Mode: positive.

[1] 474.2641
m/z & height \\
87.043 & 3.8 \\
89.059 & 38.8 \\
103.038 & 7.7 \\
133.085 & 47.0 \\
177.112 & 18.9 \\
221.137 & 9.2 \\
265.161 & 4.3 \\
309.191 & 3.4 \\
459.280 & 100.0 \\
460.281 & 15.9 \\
By mass alone: 103.038 C4H7O3+, 89.059 C4H9O2+. Often a marker: 89.059 (polyethylene glycol unit); isomers are possible. Observed at 2.9 min.

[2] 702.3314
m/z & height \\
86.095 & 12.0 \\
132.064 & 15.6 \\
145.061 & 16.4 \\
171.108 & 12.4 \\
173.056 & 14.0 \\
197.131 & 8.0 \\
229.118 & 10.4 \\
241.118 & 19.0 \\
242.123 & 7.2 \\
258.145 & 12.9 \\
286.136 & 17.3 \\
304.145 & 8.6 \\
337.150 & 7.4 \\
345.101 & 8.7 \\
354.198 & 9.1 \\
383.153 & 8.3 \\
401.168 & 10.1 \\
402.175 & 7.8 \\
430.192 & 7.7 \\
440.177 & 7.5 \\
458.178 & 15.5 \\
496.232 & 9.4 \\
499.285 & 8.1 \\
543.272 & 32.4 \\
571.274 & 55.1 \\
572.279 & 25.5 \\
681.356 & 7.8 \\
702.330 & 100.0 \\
Ion formula probably C29H48N7O13+. A better scan would help confirm this. (p = 0.73). Observed at 2.9 min.

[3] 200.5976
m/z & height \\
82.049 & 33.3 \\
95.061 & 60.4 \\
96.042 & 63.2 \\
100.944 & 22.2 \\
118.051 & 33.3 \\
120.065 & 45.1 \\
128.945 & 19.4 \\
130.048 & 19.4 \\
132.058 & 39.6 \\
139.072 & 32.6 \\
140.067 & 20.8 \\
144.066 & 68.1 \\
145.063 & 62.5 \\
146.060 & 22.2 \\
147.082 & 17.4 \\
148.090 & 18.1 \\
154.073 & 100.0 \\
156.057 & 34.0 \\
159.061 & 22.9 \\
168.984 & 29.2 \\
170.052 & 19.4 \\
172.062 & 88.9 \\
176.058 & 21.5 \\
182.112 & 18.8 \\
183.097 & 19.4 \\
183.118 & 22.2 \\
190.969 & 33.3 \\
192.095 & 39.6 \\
Unassigned. Observed at 2.9 min.

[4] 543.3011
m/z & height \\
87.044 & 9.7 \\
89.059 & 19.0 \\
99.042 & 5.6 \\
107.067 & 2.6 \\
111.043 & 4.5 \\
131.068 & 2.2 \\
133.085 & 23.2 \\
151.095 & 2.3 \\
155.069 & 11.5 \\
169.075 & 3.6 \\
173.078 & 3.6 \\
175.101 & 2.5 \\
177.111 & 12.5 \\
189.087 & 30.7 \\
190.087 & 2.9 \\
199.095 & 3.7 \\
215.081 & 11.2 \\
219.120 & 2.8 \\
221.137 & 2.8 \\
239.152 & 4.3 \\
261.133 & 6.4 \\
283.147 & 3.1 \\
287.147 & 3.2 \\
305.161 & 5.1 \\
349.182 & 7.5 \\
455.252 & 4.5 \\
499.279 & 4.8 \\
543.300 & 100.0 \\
Ion C24H47O13+, likely [M+H]+ of C24H46O13; structure open. (p = 0.74). Observed at 2.9 min.

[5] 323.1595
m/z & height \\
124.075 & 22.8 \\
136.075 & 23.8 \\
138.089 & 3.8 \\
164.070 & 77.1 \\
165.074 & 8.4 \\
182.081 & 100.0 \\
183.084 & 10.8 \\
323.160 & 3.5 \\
Ion formula probably C16H23N2O5+. (p = 0.51). Observed at 3.0 min.

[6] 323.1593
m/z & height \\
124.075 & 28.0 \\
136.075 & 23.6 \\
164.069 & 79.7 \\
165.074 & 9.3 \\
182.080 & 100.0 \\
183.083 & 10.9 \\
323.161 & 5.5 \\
Ion formula probably C16H23N2O5+. (p = 0.51). Observed at 3.0 min.

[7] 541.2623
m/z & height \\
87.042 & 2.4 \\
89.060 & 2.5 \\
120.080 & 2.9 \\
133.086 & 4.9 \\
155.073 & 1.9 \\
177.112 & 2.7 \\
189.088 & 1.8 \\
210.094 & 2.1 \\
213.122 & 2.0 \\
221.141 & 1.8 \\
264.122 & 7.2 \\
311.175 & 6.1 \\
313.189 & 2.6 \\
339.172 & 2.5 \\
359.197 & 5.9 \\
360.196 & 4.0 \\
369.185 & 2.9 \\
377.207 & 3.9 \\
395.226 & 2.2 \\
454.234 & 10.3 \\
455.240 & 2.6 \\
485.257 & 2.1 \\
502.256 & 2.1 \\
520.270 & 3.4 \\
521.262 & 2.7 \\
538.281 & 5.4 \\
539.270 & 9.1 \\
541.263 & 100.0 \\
By mass alone: 120.080 C8H10N+, 89.060 C4H9O2+. Often a marker: 120.080 (phenylalanine immonium), 89.060 (polyethylene glycol unit); isomers are possible. Observed at 3.0 min.

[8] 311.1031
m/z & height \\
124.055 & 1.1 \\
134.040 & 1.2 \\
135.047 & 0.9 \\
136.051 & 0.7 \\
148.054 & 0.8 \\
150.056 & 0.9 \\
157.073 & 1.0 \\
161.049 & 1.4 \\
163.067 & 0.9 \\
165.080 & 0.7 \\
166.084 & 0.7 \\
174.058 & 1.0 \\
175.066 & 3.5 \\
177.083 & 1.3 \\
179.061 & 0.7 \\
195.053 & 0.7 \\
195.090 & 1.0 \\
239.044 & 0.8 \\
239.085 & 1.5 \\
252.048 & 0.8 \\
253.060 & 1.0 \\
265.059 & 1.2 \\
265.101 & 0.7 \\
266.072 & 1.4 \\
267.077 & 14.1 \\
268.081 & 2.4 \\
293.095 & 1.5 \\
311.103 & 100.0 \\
Reads as calcium adduct ion (CaC13H21NO5+). (p = 0.67). Observed at 3.0 min.

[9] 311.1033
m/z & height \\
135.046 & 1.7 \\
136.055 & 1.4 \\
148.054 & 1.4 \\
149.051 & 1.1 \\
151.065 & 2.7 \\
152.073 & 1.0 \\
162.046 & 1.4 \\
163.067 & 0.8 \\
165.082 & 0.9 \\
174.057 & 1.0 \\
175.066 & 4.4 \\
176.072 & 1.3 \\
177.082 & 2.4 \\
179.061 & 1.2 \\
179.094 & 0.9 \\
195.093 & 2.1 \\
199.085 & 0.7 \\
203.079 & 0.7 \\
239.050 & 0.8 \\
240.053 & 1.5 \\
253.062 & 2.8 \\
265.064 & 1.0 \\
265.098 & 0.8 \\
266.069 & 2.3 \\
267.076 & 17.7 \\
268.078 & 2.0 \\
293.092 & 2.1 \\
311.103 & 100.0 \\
Reads as calcium adduct ion (CaC13H21NO5+). (p = 0.67). Observed at 3.0 min.

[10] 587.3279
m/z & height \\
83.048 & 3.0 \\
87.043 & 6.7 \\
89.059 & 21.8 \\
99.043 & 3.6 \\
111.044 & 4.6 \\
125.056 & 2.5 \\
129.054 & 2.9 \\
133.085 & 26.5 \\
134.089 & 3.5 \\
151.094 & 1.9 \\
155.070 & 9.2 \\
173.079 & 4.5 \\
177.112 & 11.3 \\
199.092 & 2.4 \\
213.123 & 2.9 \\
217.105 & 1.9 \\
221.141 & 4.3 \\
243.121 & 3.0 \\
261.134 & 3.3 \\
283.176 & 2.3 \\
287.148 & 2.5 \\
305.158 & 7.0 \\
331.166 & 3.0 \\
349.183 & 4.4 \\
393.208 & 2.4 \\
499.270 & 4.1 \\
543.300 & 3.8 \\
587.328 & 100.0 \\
Ion formula probably C26H51O14+. (p = 0.73). Observed at 3.0 min.

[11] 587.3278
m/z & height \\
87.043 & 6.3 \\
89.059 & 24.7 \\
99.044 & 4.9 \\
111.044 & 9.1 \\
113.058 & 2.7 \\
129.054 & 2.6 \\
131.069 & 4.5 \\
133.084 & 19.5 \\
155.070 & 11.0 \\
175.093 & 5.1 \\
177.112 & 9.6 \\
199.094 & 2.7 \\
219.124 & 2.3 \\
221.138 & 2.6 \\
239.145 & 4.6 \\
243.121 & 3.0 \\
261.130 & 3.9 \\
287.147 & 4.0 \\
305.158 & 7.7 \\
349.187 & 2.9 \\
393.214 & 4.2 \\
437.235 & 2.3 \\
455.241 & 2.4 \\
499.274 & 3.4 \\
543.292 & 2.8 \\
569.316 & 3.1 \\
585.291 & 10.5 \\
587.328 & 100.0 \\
Precursor loses H2O to 569.316. Ion formula probably C26H51O14+. (p = 0.73). Observed at 3.0 min.

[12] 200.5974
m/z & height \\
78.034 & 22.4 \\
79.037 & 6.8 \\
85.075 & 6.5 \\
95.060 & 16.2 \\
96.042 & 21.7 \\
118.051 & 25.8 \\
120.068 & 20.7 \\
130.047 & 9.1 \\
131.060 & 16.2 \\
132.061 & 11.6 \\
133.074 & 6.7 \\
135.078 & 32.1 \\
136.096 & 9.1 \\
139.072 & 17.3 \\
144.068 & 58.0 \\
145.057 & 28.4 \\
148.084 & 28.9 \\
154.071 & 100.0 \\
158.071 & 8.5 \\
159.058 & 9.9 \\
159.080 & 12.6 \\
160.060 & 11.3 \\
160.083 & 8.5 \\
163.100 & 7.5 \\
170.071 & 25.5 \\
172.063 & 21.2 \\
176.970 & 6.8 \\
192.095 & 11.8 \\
No annotation. Observed at 3.0 min.

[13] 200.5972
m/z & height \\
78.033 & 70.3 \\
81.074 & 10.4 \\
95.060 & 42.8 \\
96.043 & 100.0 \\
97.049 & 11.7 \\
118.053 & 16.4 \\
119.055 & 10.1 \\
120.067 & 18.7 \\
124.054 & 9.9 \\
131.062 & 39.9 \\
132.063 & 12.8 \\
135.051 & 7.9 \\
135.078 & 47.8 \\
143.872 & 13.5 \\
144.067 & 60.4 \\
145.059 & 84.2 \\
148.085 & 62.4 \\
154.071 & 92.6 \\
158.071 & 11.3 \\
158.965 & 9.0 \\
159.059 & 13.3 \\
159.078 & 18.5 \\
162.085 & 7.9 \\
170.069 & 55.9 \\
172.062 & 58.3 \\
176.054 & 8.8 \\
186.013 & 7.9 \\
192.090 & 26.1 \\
Unknown. Observed at 3.1 min.

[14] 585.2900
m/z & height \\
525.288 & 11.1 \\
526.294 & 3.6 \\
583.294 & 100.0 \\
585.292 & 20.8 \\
Ion formula probably C24H50KO13+. Another ion of the same compound would help confirm this. Some main peaks are unassigned, so the spectrum may be mixed. Observed at 3.1 min.

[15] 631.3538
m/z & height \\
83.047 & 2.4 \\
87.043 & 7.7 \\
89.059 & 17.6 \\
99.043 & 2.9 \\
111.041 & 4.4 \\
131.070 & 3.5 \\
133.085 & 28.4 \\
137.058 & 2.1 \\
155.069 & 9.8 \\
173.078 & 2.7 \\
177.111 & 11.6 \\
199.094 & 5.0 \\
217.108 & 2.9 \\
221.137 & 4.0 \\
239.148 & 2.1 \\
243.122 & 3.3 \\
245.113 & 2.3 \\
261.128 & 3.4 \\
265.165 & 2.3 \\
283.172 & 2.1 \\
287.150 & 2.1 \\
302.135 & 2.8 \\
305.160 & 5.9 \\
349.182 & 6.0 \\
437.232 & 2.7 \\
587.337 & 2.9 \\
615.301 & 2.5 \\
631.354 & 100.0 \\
Ion C28H55O15+, likely [M+H]+ of C28H54O15; structure open. (p = 0.72). Observed at 3.1 min.
Possible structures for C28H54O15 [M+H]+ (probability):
OCCOCCOCCOCCOCCOCCOC1COC2C(OCCOCCOCCOCCOCCO)COC12 (in silico), p=5%
O=C(O)CCCCC(=O)OCCOCCOCCOCCOCCOCCOCCOCCOCCOCCOCCO, p=4%
O=C(CCCCC(=O)OCCOCCOCCOCCOCCOCCO)OCCOCCOCCOCCOCCO (in silico), p=3%
none of these, p=88%

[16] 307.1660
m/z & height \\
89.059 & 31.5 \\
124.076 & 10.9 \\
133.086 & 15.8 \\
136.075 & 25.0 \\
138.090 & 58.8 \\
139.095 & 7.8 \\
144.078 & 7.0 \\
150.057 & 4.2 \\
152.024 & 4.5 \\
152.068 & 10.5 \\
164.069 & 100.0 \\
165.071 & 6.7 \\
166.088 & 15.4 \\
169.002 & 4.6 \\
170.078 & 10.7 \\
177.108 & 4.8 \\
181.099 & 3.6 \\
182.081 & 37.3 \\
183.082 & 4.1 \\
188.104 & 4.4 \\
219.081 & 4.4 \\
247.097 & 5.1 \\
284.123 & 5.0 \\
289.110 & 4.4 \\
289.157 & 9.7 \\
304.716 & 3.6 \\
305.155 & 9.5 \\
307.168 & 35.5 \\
Ion formula probably C16H23N2O4+. (p = 0.65). Observed at 3.1 min.

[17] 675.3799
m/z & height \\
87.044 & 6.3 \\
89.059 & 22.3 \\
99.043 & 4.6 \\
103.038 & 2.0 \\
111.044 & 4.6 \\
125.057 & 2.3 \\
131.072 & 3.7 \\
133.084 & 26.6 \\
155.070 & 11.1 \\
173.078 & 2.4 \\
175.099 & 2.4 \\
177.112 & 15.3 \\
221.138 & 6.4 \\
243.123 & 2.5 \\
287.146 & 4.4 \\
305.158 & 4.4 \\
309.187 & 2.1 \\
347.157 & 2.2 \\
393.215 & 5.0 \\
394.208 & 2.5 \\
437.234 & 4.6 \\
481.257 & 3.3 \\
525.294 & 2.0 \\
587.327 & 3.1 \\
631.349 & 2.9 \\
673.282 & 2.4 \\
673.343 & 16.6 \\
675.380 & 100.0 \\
Ion formula probably C30H59O16+. A better scan would help confirm this. (p = 0.80). Observed at 3.2 min.
Possible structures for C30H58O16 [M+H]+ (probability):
COCC(OC)C(OC)C(OC1OC(COC2OC(COC)C(OC)C(OC)C2OC)C(OC)C(OC)C1OC)C(COC)OC, p=10%
COC(=O)CCOCCOCCOCCOCCOCCOCCOCCOCCOCCOCCOCCOCCC(=O)OC, p=8%
COCC(OC)C(OC)C(OC)C(COC1OC(COC)C(OC)C(OC2OC(COC)C(OC)C(OC)C2OC)C1OC)OC, p=8%
COCC(OC)C(OC)C(OC)C(COC1OC(COC2OC(COC)C(OC)C(OC)C2OC)C(OC)C(OC)C1OC)OC, p=7%
COC(=O)CCOCCOCCOCCOCCOCCOCCOCCOCCOCCOCCOCCOCCOC(C)=O, p=6%
none of these, p=61%

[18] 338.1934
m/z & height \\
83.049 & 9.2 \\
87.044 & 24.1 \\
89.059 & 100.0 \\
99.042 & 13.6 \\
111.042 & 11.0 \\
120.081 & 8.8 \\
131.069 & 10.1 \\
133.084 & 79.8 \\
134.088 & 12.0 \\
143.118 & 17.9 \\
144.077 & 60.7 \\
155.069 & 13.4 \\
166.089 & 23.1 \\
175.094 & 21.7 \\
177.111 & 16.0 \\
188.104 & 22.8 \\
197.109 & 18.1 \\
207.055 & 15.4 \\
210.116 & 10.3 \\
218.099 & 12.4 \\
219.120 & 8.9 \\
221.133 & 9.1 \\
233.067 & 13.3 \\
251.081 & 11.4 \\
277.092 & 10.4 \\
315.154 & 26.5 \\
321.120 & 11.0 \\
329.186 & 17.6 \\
Ion C16H29NNaO5+, likely [M+Na]+ of C16H29NO5; structure open. Another ion of the same compound would help confirm this. (p = 0.78). Observed at 3.2 min.

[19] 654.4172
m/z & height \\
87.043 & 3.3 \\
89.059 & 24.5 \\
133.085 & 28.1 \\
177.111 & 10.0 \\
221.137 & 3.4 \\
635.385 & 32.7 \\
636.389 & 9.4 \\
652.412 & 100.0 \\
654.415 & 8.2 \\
[M+NH4]+ of C28H58O15, probably HO-PEG14-OH, OCCOCCOCCOCCOCCOCCOCCOCCOCCOCCOCCOCCOCCOCCO. Class: Organooxygen compounds. What was isolated is the M+2 isotope of that ion. (p = 0.76). Observed at 3.2 min.

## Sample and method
Source: Homo sapiens
MS platform: maXis
Preparation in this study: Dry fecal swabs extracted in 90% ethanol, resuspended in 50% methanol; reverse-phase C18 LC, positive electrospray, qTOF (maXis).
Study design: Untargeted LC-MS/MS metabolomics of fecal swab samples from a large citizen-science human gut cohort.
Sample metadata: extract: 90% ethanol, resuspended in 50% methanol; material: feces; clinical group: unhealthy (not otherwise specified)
Study: AmericanGut3K dataset
Keywords: Fecal
